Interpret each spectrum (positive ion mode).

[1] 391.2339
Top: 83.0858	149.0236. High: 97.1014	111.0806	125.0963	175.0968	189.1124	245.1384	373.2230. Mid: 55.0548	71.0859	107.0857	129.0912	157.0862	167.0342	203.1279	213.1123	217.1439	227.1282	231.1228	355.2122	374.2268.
Best ion formula, uncertain: C19H35O8+. RT 2.8 min.
Annotated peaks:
- 55.0548: C4H7+
- 71.0859: C5H11+
- 83.0858: C6H11+
- 97.1014: C7H13+
- 107.0857: C8H11+
- 111.0806: C7H11O+
- 125.0963: C8H13O+
- 129.0912: C7H13O2+
- 149.0236: C8H5O3+
- 157.0862: C8H13O3+
- 167.0342: C8H7O4+
- 175.0968: C8H15O4+
- 189.1124: C9H17O4+
- 203.1279: C10H19O4+
- 213.1123: C11H17O4+
- 217.1439: C11H21O4+
- 227.1282: C12H19O4+
- 231.1228: C11H19O5+
- 245.1384: C12H21O5+
- 355.2122: C19H31O6+ loss of 2 H2O
- 373.2230: C19H33O7+ loss of H2O

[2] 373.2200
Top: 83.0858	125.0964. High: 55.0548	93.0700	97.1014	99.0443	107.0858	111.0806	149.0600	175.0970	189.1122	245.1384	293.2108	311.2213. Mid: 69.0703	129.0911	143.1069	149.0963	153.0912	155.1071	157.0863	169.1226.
C19H33O7+; most likely C19H32O7 as [M+H]+. No structure assigned. RT 2.8 min.
Annotated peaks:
- 55.0548: C4H7+
- 69.0703: C5H9+
- 83.0858: C6H11+
- 93.0700: C7H9+
- 97.1014: C7H13+
- 99.0443: C5H7O2+
- 107.0858: C8H11+
- 111.0806: C7H11O+
- 125.0964: C8H13O+
- 129.0911: C7H13O2+
- 143.1069: C8H15O2+
- 149.0600: C9H9O2+
- 149.0963: C10H13O+
- 153.0912: C9H13O2+
- 155.1071: C9H15O2+
- 157.0863: C8H13O3+
- 169.1226: C10H17O2+
- 175.0970: C8H15O4+
- 189.1122: C9H17O4+
- 245.1384: C12H21O5+
- 293.2108: C18H29O3+ loss of CH4O4
- 311.2213: C18H31O4+ loss of CH2O3

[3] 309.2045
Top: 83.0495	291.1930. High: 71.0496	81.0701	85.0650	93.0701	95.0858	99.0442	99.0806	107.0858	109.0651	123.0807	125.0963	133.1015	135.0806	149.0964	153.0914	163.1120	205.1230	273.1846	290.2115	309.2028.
Ion formula C18H29O4+; adduct and structure open. A better scan would help confirm this. RT 2.8 min.
Annotated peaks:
- 71.0496: C4H7O+
- 81.0701: C6H9+
- 83.0495: C5H7O+
- 85.0650: C5H9O+
- 93.0701: C7H9+
- 95.0858: C7H11+
- 99.0442: C5H7O2+
- 99.0806: C6H11O+
- 107.0858: C8H11+
- 109.0651: C7H9O+
- 123.0807: C8H11O+
- 125.0963: C8H13O+
- 133.1015: C10H13+
- 135.0806: C9H11O+
- 149.0964: C10H13O+
- 153.0914: C9H13O2+
- 163.1120: C11H15O+
- 205.1230: C13H17O2+
- 273.1846: C18H25O2+ loss of 2 H2O
- 309.2028: C18H29O4+ (precursor)

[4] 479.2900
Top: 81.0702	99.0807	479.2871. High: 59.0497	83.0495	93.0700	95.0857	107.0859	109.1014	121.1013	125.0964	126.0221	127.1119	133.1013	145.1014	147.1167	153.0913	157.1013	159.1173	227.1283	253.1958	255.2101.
Small ions: 159.1173 C12H15+, 157.1013 C12H13+, 147.1167 C11H15+, 145.1014 C11H13+, 133.1013 C10H13+, 121.1013 C9H13+, 109.1014 C8H13+, 107.0859 C8H11+, 95.0857 C7H11+, 93.0700 C7H9+, 83.0495 C5H7O+, 81.0702 C6H9+, 59.0497 C3H7O+. Ranked ion formulas (unconfirmed): C29H39N2O4+ (100% of fragment height). RT 2.9 min.

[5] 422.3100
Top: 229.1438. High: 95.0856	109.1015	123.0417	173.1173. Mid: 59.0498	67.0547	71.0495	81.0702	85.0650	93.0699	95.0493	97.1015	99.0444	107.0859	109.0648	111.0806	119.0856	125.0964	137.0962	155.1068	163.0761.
A weak lead: MG 18:1;O3, C21H40O7, [M+NH4]+. A better scan would help confirm this. RT 2.9 min.
Annotated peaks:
- 59.0498: C3H7O+
- 67.0547: C5H7+
- 71.0495: C4H7O+
- 81.0702: C6H9+
- 85.0650: C5H9O+
- 93.0699: C7H9+
- 95.0493: C6H7O+
- 95.0856: C7H11+
- 97.1015: C7H13+
- 99.0444: C5H7O2+
- 107.0859: C8H11+
- 109.0648: C7H9O+
- 109.1015: C8H13+
- 111.0806: C7H11O+
- 119.0856: C9H11+
- 125.0964: C8H13O+
- 137.0962: C9H13O+
- 155.1068: C9H15O2+
- 163.0761: C10H11O2+
- 173.1173: C9H17O3+
- 229.1438: C12H21O4+

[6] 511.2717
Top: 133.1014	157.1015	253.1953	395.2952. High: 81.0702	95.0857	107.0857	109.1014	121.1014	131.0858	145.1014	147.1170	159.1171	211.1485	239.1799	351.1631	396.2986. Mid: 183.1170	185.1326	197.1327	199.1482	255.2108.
C27H43O7S+; most likely C27H42O7S as [M+H]+. No structure assigned. RT 2.9 min.
Annotated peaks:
- 81.0702: C6H9+
- 95.0857: C7H11+
- 107.0857: C8H11+
- 109.1014: C8H13+
- 121.1014: C9H13+
- 131.0858: C10H11+
- 133.1014: C10H13+
- 145.1014: C11H13+
- 147.1170: C11H15+
- 157.1015: C12H13+
- 159.1171: C12H15+
- 183.1170: C14H15+
- 185.1326: C14H17+
- 197.1327: C15H17+
- 199.1482: C15H19+
- 211.1485: C16H19+
- 239.1799: C18H23+
- 253.1953: C19H25+
- 255.2108: C19H27+
- 351.1631: C19H27O4S+

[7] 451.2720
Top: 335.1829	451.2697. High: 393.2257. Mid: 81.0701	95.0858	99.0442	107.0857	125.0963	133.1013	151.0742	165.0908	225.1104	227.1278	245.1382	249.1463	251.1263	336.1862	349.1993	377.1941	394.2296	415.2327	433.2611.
Small ions: 133.1013 C10H13+, 107.0857 C8H11+, 95.0858 C7H11+, 81.0701 C6H9+. RT 2.9 min.

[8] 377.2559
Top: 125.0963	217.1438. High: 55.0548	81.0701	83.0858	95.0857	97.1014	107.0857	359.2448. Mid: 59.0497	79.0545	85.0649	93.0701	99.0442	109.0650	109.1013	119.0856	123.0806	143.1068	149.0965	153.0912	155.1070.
Best ion formula, uncertain: C19H37O7+. A better scan would help confirm this. RT 2.9 min.
Annotated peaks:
- 55.0548: C4H7+
- 59.0497: C3H7O+
- 79.0545: C6H7+
- 81.0701: C6H9+
- 83.0858: C6H11+
- 85.0649: C5H9O+
- 93.0701: C7H9+
- 95.0857: C7H11+
- 97.1014: C7H13+
- 99.0442: C5H7O2+
- 107.0857: C8H11+
- 109.0650: C7H9O+
- 109.1013: C8H13+
- 119.0856: C9H11+
- 123.0806: C8H11O+
- 125.0963: C8H13O+
- 143.1068: C8H15O2+
- 149.0965: C10H13O+
- 153.0912: C9H13O2+
- 155.1070: C9H15O2+
- 217.1438: C11H21O4+
- 359.2448: C19H35O6+ loss of H2O

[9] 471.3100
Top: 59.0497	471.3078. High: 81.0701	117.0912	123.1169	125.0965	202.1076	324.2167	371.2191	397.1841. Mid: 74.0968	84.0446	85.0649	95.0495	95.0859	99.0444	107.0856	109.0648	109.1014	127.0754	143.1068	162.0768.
Best ion formula, uncertain: C24H43N2O7+. A better scan would help confirm this. RT 2.9 min.
Annotated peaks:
- 59.0497: C3H7O+
- 74.0968: C4H12N+
- 81.0701: C6H9+
- 84.0446: C4H6NO+
- 85.0649: C5H9O+
- 95.0495: C6H7O+
- 95.0859: C7H11+
- 99.0444: C5H7O2+
- 107.0856: C8H11+
- 109.0648: C7H9O+
- 109.1014: C8H13+
- 117.0912: C6H13O2+
- 123.1169: C9H15+
- 125.0965: C8H13O+
- 127.0754: C7H11O2+
- 143.1068: C8H15O2+
- 162.0768: C6H12NO4+
- 202.1076: C9H16NO4+
- 324.2167: C18H30NO4+
- 371.2191: C18H31N2O6+
- 471.3078: C24H43N2O7+ (precursor)

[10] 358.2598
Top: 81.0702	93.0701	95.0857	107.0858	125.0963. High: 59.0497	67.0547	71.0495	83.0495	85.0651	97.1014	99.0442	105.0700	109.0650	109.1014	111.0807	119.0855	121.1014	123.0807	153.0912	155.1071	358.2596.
C19H36NO5+; most likely C19H32O5 as [M+NH4]+. No structure assigned. RT 2.9 min.
Annotated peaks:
- 59.0497: C3H7O+
- 67.0547: C5H7+
- 71.0495: C4H7O+
- 81.0702: C6H9+
- 83.0495: C5H7O+
- 85.0651: C5H9O+
- 93.0701: C7H9+
- 95.0857: C7H11+
- 97.1014: C7H13+
- 99.0442: C5H7O2+
- 105.0700: C8H9+
- 107.0858: C8H11+
- 109.0650: C7H9O+
- 109.1014: C8H13+
- 111.0807: C7H11O+
- 119.0855: C9H11+
- 121.1014: C9H13+
- 123.0807: C8H11O+
- 125.0963: C8H13O+
- 153.0912: C9H13O2+
- 155.1071: C9H15O2+
- 358.2596: C19H36NO5+ (precursor)

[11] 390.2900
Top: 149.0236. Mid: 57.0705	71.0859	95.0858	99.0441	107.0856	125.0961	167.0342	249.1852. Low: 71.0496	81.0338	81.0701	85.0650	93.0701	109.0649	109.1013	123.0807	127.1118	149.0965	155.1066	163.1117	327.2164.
Small ions: 107.0856 C8H11+, 95.0858 C7H11+, 71.0859 C5H11+, 57.0705 C4H9+. RT 2.9 min.

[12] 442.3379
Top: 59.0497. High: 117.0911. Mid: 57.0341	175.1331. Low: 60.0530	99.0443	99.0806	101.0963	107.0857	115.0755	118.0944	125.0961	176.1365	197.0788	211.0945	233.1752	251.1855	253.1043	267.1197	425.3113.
[M+NH4]+ of C21H44O8, probably PPG (7), CC(O)COC(C)COC(C)COC(C)COC(C)COC(C)COC(C)CO. RT 2.9 min.
Ranked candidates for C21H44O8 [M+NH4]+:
- PPG (7), CC(O)COC(C)COC(C)COC(C)COC(C)COC(C)COC(C)CO, p=86%
- CC(O)COCC(C)OCC(C)OCC(C)OCC(C)OCC(C)OCC(C)O, p=3%
- not listed, p=11%
Annotated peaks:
- 57.0341: C3H5O+
- 59.0497: C3H7O+
- 117.0911: C6H13O2+
- 175.1331: C9H19O3+
- 233.1752: C12H25O4+

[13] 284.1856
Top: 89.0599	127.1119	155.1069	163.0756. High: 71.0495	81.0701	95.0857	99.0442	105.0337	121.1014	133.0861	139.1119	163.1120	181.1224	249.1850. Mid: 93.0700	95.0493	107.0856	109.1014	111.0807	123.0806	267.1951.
C15H26NO4+; most likely C15H22O4 as [M+NH4]+. No structure assigned. RT 2.9 min.
Annotated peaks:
- 71.0495: C4H7O+
- 81.0701: C6H9+
- 93.0700: C7H9+
- 95.0493: C6H7O+
- 95.0857: C7H11+
- 99.0442: C5H7O2+
- 105.0337: C7H5O+
- 107.0856: C8H11+
- 109.1014: C8H13+
- 111.0807: C7H11O+
- 121.1014: C9H13+
- 123.0806: C8H11O+
- 127.1119: C8H15O+
- 139.1119: C9H15O+
- 155.1069: C9H15O2+
- 163.1120: C11H15O+
- 181.1224: C11H17O2+

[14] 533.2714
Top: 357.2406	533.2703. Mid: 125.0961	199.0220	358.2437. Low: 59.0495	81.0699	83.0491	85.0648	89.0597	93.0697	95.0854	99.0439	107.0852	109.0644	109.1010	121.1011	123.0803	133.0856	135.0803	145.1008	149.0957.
Best ion formula, uncertain: C27H42NaO9+. RT 2.9 min.
Annotated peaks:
- 59.0495: C3H7O+
- 81.0699: C6H9+
- 85.0648: C5H9O+
- 89.0597: C4H9O2+
- 95.0854: C7H11+
- 99.0439: C5H7O2+
- 107.0852: C8H11+
- 109.0644: C7H9O+
- 109.1010: C8H13+
- 121.1011: C9H13+
- 125.0961: C8H13O+
- 133.0856: C6H13O3+
- 199.0220: C6H8NaO6+
- 357.2406: C21H34NaO3+
- 533.2703: C27H42NaO9+ (precursor)

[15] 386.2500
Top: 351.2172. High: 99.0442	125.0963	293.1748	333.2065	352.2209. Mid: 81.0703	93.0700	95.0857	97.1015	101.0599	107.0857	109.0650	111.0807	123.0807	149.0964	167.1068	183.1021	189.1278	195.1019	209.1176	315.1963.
Small ions: 107.0857 C8H11+, 97.1015 C7H13+, 95.0857 C7H11+, 93.0700 C7H9+, 81.0703 C6H9+. RT 2.9 min.

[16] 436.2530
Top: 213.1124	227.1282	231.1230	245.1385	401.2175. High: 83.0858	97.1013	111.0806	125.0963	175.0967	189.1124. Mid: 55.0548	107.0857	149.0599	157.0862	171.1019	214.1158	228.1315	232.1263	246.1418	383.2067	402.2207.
Best ion formula, uncertain: C20H38NO9+. RT 2.9 min.
Annotated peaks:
- 55.0548: C4H7+
- 83.0858: C6H11+
- 97.1013: C7H13+
- 107.0857: C8H11+
- 111.0806: C7H11O+
- 125.0963: C8H13O+
- 149.0599: C9H9O2+
- 157.0862: C8H13O3+
- 171.1019: C9H15O3+
- 175.0967: C8H15O4+
- 189.1124: C9H17O4+
- 213.1124: C11H17O4+
- 227.1282: C12H19O4+
- 231.1230: C11H19O5+
- 245.1385: C12H21O5+
- 383.2067: C20H31O7+ loss of 2 H2O + NH3
- 401.2175: C20H33O8+ loss of H2O + NH3

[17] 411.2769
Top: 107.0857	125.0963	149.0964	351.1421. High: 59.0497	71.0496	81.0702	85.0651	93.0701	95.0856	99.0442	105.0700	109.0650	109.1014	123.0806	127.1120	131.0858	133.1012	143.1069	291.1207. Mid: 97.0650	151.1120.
Best ion formula, uncertain: C23H39O6+. RT 2.9 min.
Annotated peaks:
- 59.0497: C3H7O+
- 71.0496: C4H7O+
- 81.0702: C6H9+
- 85.0651: C5H9O+
- 93.0701: C7H9+
- 95.0856: C7H11+
- 97.0650: C6H9O+
- 99.0442: C5H7O2+
- 105.0700: C8H9+
- 107.0857: C8H11+
- 109.0650: C7H9O+
- 109.1014: C8H13+
- 123.0806: C8H11O+
- 125.0963: C8H13O+
- 127.1120: C8H15O+
- 131.0858: C10H11+
- 133.1012: C10H13+
- 143.1069: C8H15O2+
- 149.0964: C10H13O+
- 151.1120: C10H15O+

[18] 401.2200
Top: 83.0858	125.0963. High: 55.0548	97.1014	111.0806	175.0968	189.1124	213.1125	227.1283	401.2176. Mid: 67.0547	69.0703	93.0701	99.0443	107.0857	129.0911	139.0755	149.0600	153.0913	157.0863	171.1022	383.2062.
Best ion formula, uncertain: C20H33O8+. RT 2.9 min.
Annotated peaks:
- 55.0548: C4H7+
- 67.0547: C5H7+
- 69.0703: C5H9+
- 83.0858: C6H11+
- 93.0701: C7H9+
- 97.1014: C7H13+
- 99.0443: C5H7O2+
- 107.0857: C8H11+
- 111.0806: C7H11O+
- 125.0963: C8H13O+
- 129.0911: C7H13O2+
- 139.0755: C8H11O2+
- 149.0600: C9H9O2+
- 153.0913: C9H13O2+
- 157.0863: C8H13O3+
- 171.1022: C9H15O3+
- 175.0968: C8H15O4+
- 189.1124: C9H17O4+
- 213.1125: C11H17O4+
- 227.1283: C12H19O4+
- 383.2062: C20H31O7+ loss of H2O
- 401.2176: C20H33O8+ (precursor)

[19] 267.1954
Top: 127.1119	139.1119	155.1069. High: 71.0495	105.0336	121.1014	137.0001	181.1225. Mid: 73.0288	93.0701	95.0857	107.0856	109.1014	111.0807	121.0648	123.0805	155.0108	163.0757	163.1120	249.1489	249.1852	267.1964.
C16H27O3+; most likely C16H26O3 as [M+H]+. No structure assigned. RT 2.9 min.
Annotated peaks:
- 71.0495: C4H7O+
- 73.0288: C3H5O2+
- 93.0701: C7H9+
- 95.0857: C7H11+
- 105.0336: C7H5O+
- 107.0856: C8H11+
- 109.1014: C8H13+
- 111.0807: C7H11O+
- 121.0648: C8H9O+
- 121.1014: C9H13+
- 123.0805: C8H11O+
- 127.1119: C8H15O+
- 139.1119: C9H15O+
- 155.1069: C9H15O2+
- 163.1120: C11H15O+
- 181.1225: C11H17O2+ loss of C5H10O
- 249.1852: C16H25O2+ loss of H2O
- 267.1964: C16H27O3+ (precursor)

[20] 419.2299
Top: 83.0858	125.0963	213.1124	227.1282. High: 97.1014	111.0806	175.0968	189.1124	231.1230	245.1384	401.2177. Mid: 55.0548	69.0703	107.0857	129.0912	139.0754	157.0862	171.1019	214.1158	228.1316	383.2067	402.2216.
Best ion formula, uncertain: C20H35O9+. RT 2.9 min.
Annotated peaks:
- 55.0548: C4H7+
- 69.0703: C5H9+
- 83.0858: C6H11+
- 97.1014: C7H13+
- 107.0857: C8H11+
- 111.0806: C7H11O+
- 125.0963: C8H13O+
- 129.0912: C7H13O2+
- 139.0754: C8H11O2+
- 157.0862: C8H13O3+
- 171.1019: C9H15O3+
- 175.0968: C8H15O4+
- 189.1124: C9H17O4+
- 213.1124: C11H17O4+
- 227.1282: C12H19O4+
- 231.1230: C11H19O5+
- 245.1384: C12H21O5+
- 383.2067: C20H31O7+ loss of 2 H2O
- 401.2177: C20H33O8+ loss of H2O

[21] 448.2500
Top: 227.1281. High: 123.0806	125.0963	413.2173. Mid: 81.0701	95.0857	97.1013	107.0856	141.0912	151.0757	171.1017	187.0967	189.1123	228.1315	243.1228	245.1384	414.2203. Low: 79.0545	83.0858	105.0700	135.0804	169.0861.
Small ions: 107.0856 C8H11+, 97.1013 C7H13+, 95.0857 C7H11+, 81.0701 C6H9+. RT 2.9 min.

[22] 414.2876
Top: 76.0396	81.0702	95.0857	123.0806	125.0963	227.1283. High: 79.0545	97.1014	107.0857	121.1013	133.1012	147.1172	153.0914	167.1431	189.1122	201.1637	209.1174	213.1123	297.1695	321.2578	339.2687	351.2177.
Small ions: 147.1172 C11H15+, 133.1012 C10H13+, 121.1013 C9H13+, 107.0857 C8H11+, 97.1014 C7H13+, 95.0857 C7H11+, 81.0702 C6H9+, 79.0545 C6H7+, 76.0396 C2H6NO2+. Ranked ion formulas (unconfirmed): C22H40NO6+ (92% of fragment height). RT 2.9 min.

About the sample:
Species: Homo sapiens
Acquired on: Q Exactive
Study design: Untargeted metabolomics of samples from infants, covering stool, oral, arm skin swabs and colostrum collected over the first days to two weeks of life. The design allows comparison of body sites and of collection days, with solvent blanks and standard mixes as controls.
Material: feces
Time: day 3
Method: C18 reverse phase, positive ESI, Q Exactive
Extract: ethanol-water (9:1)
Repository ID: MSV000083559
